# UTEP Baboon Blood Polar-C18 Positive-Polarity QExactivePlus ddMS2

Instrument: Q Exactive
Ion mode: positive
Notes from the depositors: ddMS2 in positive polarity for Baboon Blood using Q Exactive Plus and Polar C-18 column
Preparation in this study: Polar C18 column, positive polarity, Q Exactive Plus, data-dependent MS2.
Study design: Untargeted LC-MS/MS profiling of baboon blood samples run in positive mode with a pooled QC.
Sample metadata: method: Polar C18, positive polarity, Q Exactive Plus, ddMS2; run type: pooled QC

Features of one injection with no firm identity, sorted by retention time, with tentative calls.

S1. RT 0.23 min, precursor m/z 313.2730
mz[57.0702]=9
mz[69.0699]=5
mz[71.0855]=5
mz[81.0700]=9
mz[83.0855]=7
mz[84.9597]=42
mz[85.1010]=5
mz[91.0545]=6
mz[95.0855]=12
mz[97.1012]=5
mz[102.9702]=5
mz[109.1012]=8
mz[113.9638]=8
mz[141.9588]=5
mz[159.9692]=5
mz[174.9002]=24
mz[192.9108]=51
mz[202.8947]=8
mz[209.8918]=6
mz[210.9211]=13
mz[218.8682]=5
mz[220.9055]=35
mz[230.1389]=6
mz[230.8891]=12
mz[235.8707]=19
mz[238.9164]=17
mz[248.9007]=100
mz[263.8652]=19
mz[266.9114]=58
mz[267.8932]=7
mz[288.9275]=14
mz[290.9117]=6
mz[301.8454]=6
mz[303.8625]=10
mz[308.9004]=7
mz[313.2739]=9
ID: Ion formula C19H37O3+; adduct and structure open. A better scan would help confirm this. Much of the strong signal is not assigned to this ion.

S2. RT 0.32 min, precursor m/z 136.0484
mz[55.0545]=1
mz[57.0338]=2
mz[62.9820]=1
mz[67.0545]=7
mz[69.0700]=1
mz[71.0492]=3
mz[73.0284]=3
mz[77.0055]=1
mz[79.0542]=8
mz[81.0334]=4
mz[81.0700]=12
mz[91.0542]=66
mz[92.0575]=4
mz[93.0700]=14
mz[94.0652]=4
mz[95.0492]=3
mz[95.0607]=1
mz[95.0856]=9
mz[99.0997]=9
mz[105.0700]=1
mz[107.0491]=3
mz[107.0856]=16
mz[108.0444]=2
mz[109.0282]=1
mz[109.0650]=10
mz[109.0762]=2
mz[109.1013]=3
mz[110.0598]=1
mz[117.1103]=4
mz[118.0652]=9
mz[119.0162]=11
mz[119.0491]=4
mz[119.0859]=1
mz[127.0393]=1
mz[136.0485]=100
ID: Best ion formula, uncertain: C4H7N3NaO+. Another ion of the same compound would help confirm this.

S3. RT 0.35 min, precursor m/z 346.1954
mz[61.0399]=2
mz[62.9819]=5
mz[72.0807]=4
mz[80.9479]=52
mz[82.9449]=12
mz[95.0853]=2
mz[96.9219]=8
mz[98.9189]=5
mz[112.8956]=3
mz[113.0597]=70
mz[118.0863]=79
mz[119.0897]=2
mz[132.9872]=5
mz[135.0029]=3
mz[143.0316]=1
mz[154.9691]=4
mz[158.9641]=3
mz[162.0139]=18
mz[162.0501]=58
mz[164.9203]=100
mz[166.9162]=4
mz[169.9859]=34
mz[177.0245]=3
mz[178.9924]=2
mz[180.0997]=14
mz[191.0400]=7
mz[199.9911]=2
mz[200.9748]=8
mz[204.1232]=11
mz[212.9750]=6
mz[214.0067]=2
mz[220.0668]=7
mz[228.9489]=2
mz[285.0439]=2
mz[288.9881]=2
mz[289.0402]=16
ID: Small ions: 118.0863 C5H12NO2+, 113.0597 C6H9O2+.
